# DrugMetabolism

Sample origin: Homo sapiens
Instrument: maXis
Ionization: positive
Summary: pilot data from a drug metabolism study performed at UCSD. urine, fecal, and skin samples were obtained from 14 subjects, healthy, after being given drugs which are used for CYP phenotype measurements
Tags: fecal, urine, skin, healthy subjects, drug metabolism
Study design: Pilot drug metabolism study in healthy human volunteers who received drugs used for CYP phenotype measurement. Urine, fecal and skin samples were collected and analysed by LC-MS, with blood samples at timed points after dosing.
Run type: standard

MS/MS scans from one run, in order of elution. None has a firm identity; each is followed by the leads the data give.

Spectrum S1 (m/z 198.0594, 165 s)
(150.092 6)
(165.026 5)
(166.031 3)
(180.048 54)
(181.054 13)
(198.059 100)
Ion C9H12NO2S+, likely [M+H]+ of C9H11NO2S; structure open. Estimated probability 0.84.
Assigned peaks: 198.059 C9H12NO2S+ (precursor); 180.048 C9H10NOS+ loss of H2O; 166.031 C8H8NOS+ loss of CH4O; 150.092 C9H12NO+ loss of OS

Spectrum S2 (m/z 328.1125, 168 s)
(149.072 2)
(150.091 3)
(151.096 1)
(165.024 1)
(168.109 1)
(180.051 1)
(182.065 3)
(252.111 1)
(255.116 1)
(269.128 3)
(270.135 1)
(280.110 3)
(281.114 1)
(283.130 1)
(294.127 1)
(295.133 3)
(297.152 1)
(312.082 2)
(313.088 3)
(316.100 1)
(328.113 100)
Tentatively COc1c(C)cnc(CSc2nc(O)c3ccccc3n2)c1C (C17H17N3O2S, [M+H]+).

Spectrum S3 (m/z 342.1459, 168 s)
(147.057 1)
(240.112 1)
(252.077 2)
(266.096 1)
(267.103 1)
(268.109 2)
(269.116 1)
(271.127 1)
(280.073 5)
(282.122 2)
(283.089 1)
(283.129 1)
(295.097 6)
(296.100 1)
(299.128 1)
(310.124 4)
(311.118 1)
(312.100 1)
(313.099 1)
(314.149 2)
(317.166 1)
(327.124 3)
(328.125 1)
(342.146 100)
Tentative composition C18H20N3O4+.

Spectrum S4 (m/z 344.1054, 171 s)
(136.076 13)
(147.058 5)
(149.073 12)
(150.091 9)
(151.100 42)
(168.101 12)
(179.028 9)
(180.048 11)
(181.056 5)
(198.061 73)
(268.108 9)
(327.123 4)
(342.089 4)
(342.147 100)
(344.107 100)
Tentative composition C17H18N3O3S+. A better scan would help confirm this.

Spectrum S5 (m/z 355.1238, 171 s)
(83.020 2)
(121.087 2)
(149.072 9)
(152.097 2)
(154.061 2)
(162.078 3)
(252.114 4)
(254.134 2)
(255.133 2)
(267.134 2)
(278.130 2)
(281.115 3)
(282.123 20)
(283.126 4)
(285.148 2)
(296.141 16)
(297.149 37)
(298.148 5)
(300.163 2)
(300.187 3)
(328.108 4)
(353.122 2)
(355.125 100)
Tentative formulas, best first: C16H24N2O3PS+ (score 0.12, explains 83%).

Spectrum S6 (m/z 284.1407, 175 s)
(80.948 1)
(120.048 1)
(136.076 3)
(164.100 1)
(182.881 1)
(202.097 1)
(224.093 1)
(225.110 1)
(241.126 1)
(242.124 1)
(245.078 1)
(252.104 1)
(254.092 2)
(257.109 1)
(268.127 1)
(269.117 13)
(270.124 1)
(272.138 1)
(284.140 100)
Tentative formulas, best first: C16H18N3O2+ (score 0.11, explains 51%).

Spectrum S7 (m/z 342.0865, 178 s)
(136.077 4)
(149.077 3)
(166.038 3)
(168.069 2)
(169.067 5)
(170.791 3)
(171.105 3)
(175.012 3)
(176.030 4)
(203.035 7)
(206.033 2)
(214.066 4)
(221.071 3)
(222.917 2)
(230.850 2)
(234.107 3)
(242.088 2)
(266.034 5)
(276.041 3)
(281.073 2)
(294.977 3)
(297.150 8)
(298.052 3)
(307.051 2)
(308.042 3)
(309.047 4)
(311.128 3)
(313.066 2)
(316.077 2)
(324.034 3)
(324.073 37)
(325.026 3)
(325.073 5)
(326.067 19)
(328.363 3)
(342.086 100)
Neutral losses: H2O to 324.073.

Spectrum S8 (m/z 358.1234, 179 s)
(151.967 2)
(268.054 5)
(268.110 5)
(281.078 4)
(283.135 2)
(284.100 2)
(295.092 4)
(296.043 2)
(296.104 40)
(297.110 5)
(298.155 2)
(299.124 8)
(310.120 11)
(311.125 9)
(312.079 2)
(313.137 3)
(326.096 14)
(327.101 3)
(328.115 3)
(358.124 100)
Tentative composition C18H20N3O3S+.

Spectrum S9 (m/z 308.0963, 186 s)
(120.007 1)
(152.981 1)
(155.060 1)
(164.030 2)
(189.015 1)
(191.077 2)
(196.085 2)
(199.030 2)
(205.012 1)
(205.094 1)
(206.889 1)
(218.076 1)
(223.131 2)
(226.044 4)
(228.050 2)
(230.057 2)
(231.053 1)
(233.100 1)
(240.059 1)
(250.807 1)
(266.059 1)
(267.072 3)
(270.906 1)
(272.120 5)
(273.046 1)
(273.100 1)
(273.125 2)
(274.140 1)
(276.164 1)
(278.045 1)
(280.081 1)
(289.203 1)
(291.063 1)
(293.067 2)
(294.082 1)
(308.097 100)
Tentative composition C18H15ClN3+.

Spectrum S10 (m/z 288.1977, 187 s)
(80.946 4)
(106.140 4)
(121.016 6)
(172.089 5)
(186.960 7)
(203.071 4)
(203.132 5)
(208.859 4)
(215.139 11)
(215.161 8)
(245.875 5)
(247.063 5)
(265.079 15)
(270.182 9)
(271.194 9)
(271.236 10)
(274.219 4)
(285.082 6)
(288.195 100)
Tentative composition C18H26NO2+. A better scan would help confirm this.

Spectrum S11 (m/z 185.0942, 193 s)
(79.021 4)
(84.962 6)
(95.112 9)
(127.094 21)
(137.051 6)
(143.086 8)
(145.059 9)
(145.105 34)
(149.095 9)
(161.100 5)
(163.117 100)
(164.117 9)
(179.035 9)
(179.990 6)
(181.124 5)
Tentative composition C11H14NaO+. Another ion of the same compound would help confirm this. Some main peaks are unassigned, so the spectrum may be mixed.

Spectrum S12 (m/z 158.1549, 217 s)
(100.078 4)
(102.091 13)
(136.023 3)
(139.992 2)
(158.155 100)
Tentative composition C9H20NO+. Estimated probability 0.50.
Assigned peaks: 158.155 C9H20NO+ (precursor); 102.091 C5H12NO+ loss of C4H8

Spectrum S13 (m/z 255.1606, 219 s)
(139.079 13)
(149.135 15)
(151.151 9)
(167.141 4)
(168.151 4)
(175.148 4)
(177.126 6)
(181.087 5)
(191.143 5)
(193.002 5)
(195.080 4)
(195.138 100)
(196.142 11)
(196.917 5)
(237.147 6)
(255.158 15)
Ion C14H23O4+, likely [M+H]+ of C14H22O4; structure open. A better scan would help confirm this. Estimated probability 0.85.
Assigned peaks: 255.158 C14H23O4+ (precursor); 237.147 C14H21O3+ loss of H2O; 195.138 C12H19O2+ loss of C2H4O2; 191.143 C13H19O+ loss of CH2O2 + H2O; 177.126 C12H17O+ loss of C2H6O3; 175.148 C13H19+ loss of CH4O4; 167.141 C11H19O+ loss of C3H4O3

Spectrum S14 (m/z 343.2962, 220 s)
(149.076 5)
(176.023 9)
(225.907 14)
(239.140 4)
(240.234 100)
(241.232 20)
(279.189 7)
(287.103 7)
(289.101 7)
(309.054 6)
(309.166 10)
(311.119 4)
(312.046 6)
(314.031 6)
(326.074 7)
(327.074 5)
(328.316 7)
Tentative composition C19H39N2O3+.

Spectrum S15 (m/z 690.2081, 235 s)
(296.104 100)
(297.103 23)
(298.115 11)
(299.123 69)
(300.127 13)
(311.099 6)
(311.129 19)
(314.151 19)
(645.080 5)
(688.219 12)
Tentative formulas, best first: C32H36NO16+ (score 0.08, explains 83%).

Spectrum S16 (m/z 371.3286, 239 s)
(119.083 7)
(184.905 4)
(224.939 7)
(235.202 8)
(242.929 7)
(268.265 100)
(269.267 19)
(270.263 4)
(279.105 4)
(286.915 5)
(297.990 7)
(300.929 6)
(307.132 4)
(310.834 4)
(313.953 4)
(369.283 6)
Composition C21H43N2O3+; not identified further. A better scan would help confirm this. Estimated probability 0.92.
Assigned peaks: 268.265 C17H34NO+; 235.202 C11H27N2O3+
